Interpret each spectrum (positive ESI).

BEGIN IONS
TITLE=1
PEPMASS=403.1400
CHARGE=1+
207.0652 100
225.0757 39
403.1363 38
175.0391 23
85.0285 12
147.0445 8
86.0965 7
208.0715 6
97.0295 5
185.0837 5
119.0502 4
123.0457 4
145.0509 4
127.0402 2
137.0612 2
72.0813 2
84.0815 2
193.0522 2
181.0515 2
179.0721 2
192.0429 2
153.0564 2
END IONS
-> Fragments with one fitting formula: 86.0965 C5H12N+, 85.0285 C4H5O2+. No formula scored well. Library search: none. RT 100 s.

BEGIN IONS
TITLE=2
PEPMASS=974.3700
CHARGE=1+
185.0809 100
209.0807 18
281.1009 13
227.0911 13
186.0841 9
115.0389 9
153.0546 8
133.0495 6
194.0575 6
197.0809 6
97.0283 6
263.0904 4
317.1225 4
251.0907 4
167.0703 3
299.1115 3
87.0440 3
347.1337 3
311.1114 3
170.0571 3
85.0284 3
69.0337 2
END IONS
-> Ion formula probably C40H64NO26+. Estimated probability 0.67. RT 102 s.
Annotated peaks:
  317.1225 C14H21O8+
  281.1009 C14H17O6+
  263.0904 C14H15O5+
  227.0911 C11H15O5+
  209.0807 C11H13O4+
  197.0809 C10H13O4+
  185.0809 C9H13O4+
  153.0546 C8H9O3+
  133.0495 C5H9O4+
  115.0389 C5H7O3+
  97.0283 C5H5O2+

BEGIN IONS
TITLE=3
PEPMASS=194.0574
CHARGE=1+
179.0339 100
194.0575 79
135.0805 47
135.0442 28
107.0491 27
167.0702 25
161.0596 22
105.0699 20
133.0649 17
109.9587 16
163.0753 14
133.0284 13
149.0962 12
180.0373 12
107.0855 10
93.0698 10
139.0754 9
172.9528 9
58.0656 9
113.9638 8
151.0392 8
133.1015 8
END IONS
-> Reads as calcium adduct ion (CaC5H13N3ONa+). Estimated probability 0.57. RT 103 s.

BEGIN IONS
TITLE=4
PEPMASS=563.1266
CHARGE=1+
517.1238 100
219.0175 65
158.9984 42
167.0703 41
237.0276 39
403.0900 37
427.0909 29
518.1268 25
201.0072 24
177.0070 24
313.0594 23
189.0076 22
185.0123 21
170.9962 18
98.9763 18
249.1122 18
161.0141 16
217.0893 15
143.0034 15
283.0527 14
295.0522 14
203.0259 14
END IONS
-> Precursor loses CH2O2 to 517.1238. Candidate ion formulas, none certain: C19H33O15P2+ (100% of fragment height). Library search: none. RT 103 s.

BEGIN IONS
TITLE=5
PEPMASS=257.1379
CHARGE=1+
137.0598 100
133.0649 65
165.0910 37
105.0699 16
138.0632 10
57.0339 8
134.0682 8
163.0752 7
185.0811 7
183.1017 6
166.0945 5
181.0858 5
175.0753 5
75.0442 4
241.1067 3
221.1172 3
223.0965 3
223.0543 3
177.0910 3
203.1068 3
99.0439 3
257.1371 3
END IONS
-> [M+H]+ of C13H20O5; best candidate, uncertain: 2-[4-(3-Hydroxypropyl)-2-methoxyphenoxy]-1,3-propanediol, COc1cc(CCCO)ccc1OC(CO)CO. Estimated probability 0.63. RT 103 s.
Ranked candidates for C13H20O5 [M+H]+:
  2-[4-(3-Hydroxypropyl)-2-methoxyphenoxy]-1,3-propanediol, COc1cc(CCCO)ccc1OC(CO)CO: 0.63
  something else: 0.37
Annotated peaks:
  257.1371 precursor
  185.0811 C9H13O4+ (loss of C4H8O)
  183.1017 C10H15O3+ (loss of C3H6O2)
  181.0858 C10H13O3+ (loss of C3H8O2)
  175.0753 C11H11O2+ (loss of C2H10O3)
  165.0910 C10H13O2+ (loss of C3H8O3)
  163.0752 C10H11O2+ (loss of C3H10O3)
  137.0598 C8H9O2+
  133.0649 C9H9O+
  105.0699 C8H9+
  75.0442 C3H7O2+
  57.0339 C3H5O+

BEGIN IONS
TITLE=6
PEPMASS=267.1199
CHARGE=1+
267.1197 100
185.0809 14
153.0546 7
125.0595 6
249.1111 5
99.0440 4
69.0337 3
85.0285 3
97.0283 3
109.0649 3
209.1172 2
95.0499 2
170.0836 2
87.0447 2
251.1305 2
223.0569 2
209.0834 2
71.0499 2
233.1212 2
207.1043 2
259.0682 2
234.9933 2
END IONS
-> C12H20NaO5+; most likely C12H20O5 as [M+Na]+. No structure assigned. A better scan would help confirm this. Estimated probability 0.89. RT 104 s.
Annotated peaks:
  267.1197 precursor
  249.1111 C12H18NaO4+ (loss of H2O)
  223.0569 C9H12NaO5+ (loss of C3H8)
  209.1172 C12H17O3+ (loss of H3NaO2)
  185.0809 C9H13O4+ (loss of C3H7NaO)
  153.0546 C8H9O3+
  125.0595 C7H9O2+
  109.0649 C7H9O+
  99.0440 C5H7O2+
  97.0283 C5H5O2+
  95.0499 C6H7O+
  87.0447 C4H7O2+
  85.0285 C4H5O2+
  71.0499 C4H7O+
  69.0337 C4H5O+

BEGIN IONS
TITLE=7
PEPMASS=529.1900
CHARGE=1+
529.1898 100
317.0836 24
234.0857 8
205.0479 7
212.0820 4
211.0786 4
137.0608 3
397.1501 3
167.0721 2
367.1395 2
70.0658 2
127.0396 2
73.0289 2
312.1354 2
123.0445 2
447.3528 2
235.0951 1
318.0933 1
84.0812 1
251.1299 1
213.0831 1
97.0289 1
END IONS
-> C22H34NaO13+; most likely C22H34O13 as [M+Na]+. No structure assigned. A better scan would help confirm this. Estimated probability 0.90. RT 105 s.
Annotated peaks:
  529.1898 precursor
  251.1299 C14H19O4+
  137.0608 C8H9O2+
  127.0396 C6H7O3+
  123.0445 C7H7O2+
  97.0289 C5H5O2+
  73.0289 C3H5O2+

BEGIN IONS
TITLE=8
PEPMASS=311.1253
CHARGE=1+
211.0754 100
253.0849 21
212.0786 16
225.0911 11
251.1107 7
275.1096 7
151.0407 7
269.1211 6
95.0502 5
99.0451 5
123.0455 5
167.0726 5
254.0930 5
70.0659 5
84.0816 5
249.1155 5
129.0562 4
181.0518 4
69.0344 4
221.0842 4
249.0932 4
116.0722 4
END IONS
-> Fragments with one fitting formula: 99.0451 C5H7O2+, 95.0502 C6H7O+. No formula scored well. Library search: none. RT 106 s.

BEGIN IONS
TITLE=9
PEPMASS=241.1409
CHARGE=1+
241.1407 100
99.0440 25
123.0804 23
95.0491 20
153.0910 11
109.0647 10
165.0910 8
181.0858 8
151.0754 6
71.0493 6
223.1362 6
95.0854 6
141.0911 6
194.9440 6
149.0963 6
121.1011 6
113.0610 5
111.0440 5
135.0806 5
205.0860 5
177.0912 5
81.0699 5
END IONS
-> No formula scored well. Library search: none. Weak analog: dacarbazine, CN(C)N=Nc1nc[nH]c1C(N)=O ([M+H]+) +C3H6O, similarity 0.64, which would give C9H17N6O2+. RT 106 s.

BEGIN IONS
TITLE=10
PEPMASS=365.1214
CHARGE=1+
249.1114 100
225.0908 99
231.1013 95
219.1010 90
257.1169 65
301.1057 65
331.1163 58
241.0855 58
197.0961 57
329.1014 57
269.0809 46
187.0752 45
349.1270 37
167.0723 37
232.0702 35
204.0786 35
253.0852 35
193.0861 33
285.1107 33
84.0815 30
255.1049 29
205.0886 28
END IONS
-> Precursor loses 2 H2O to 329.1014, CH2O2 + H2O to 301.1057. Fragments with one fitting formula: 84.0815 C5H10N+. No formula scored well. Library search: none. RT 107 s.

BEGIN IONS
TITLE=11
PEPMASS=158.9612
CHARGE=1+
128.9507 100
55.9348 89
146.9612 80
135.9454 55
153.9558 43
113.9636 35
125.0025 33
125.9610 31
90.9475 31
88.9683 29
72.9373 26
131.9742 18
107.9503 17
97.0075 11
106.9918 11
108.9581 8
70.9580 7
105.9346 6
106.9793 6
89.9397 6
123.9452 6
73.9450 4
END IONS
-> Reads as inorganic or metal-containing ion. Estimated probability 0.80. RT 108 s.

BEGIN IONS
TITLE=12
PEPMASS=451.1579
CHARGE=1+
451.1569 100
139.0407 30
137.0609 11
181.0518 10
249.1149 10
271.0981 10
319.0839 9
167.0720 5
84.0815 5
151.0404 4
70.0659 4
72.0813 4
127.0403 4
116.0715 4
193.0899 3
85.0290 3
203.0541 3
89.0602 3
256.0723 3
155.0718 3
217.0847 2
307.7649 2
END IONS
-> Precursor loses C6H12O6 to 271.0981. Fragments with one fitting formula: 116.0715 C5H10NO2+, 89.0602 C4H9O2+, 85.0290 C4H5O2+, 84.0815 C5H10N+, 72.0813 C4H10N+, 70.0659 C4H8N+. No formula scored well. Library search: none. RT 108 s.

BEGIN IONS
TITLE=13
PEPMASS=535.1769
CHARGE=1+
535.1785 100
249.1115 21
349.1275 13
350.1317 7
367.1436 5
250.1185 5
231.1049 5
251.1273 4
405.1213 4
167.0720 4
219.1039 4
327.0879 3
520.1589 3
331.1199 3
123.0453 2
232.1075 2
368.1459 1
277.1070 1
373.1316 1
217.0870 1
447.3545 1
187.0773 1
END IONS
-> Ion formula probably C24H32NaO12+. Another ion of the same compound would help confirm this. Estimated probability 0.59. RT 109 s.
Annotated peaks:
  535.1785 precursor
  405.1213 C20H21O9+
  373.1316 C13H25O12+
  331.1199 C18H19O6+
  327.0879 C9H20NaO11+
  217.0870 C13H13O3+
  123.0453 C7H7O2+

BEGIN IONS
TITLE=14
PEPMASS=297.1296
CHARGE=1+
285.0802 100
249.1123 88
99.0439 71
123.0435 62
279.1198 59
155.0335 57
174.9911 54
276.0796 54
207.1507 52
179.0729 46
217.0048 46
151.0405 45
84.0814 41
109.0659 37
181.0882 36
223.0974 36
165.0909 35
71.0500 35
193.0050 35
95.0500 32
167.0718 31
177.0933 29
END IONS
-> Precursor loses H2O to 279.1198. Fragments with one fitting formula: 109.0659 C7H9O+, 84.0814 C5H10N+. No formula scored well. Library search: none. RT 110 s.

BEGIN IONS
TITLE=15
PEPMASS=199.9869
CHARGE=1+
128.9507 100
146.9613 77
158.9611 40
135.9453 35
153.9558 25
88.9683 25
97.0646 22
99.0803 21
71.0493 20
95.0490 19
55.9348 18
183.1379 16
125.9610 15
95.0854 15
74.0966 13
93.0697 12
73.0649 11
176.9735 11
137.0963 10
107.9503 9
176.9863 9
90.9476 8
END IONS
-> Reads as inorganic or metal-containing ion. Estimated probability 0.80. RT 110 s.

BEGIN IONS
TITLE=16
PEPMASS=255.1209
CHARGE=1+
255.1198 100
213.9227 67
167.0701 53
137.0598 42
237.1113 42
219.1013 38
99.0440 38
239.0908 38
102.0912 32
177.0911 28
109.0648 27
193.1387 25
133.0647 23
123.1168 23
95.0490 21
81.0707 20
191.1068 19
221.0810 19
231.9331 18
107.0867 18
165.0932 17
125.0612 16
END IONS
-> Precursor loses H2O to 237.1113, 2 H2O to 219.1013, CH2O2 + H2O to 191.1068, C6H10O4 to 109.0648. Fragments with one fitting formula: 123.1168 C9H15+, 81.0707 C6H9+. No formula scored well. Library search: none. RT 111 s.

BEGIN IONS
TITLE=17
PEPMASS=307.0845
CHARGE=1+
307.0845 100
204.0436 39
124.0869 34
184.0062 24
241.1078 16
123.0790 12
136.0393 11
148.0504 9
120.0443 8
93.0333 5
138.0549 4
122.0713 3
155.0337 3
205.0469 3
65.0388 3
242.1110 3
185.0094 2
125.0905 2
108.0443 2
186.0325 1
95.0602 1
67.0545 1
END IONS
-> Likely Cc1cc(C)nc(NS(=O)(=O)c2ccc(NC=O)cc2)n1 (C13H14N4O3S, [M+H]+). Estimated probability 0.73. RT 111 s.
Ranked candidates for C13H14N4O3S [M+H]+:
  Cc1cc(C)nc(NS(=O)(=O)c2ccc(NC=O)cc2)n1: 0.73
  something else: 0.27
Annotated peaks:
  307.0845 precursor
  241.1078 C13H13N4O+ (loss of H2O2S)
  204.0436 C6H10N3O3S+
  184.0062 C7H6NO3S+
  148.0504 C7H6N3O+
  138.0549 C7H8NO2+
  136.0393 C7H6NO2+
  124.0869 C6H10N3+
  122.0713 C6H8N3+
  120.0443 C7H6NO+
  108.0443 C6H6NO+
  93.0333 C6H5O+
  65.0388 C5H5+

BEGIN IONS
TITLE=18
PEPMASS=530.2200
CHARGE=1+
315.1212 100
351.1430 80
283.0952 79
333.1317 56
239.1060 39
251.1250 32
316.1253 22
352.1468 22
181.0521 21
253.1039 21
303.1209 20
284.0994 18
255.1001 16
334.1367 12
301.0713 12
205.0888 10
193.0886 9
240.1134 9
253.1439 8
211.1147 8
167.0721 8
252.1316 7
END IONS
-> Ion formula probably C24H36NO12+. Estimated probability 0.59. RT 111 s.
Annotated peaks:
  351.1430 C18H23O7+
  333.1317 C18H21O6+
  303.1209 C17H19O5+
  283.0952 C17H15O4+
  255.1001 C16H15O3+
  253.1439 C14H21O4+
  239.1060 C16H15O2+

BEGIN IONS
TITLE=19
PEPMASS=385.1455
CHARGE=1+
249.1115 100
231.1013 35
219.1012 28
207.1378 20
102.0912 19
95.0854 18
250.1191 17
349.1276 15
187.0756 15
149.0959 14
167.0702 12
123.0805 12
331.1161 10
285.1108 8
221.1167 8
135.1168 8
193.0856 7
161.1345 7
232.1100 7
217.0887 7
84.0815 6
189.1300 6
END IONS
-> Ion formula probably C18H25O9+. Another ion of the same compound would help confirm this. Estimated probability 0.53. RT 111 s.
Annotated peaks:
  349.1276 C18H21O7+ (loss of 2 H2O)
  331.1161 C18H19O6+ (loss of 3 H2O)
  285.1108 C17H17O4+
  249.1115 C14H17O4+
  231.1013 C14H15O3+
  221.1167 C13H17O3+
  219.1012 C13H15O3+
  207.1378 C13H19O2+
  193.0856 C11H13O3+
  187.0756 C12H11O2+
  167.0702 C9H11O3+
  149.0959 C10H13O+
  135.1168 C10H15+
  95.0854 C7H11+

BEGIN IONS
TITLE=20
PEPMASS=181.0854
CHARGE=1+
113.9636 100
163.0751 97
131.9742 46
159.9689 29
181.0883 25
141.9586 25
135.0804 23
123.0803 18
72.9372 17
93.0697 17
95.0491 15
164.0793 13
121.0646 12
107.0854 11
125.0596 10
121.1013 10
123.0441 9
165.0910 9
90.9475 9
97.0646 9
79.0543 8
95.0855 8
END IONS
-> The ion is C10H13O3+. RT 112 s.

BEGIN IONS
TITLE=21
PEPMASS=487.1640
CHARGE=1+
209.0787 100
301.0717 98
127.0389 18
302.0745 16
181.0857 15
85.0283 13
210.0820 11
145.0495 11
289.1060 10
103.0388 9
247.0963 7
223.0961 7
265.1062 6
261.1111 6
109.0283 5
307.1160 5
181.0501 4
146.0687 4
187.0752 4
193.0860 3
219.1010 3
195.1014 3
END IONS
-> Fragments with one fitting formula: 103.0388 C4H7O3+, 85.0283 C4H5O2+. No formula scored well. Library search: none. RT 113 s.

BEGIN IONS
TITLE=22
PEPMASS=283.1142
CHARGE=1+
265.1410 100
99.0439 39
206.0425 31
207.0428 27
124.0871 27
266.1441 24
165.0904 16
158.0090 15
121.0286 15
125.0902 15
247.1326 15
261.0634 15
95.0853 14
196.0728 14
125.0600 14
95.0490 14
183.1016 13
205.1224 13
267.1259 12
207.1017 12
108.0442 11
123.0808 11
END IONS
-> No formula scored well. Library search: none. RT 113 s.

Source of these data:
Organism: Homo sapiens
Acquired on: Q Exactive
Preparation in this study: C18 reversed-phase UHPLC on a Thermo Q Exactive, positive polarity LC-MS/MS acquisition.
Run details: method: C18 RP-UHPLC, positive mode, Q Exactive; material: feces
Dataset: ONR HumanStudy
Keywords: Sleep
Accession: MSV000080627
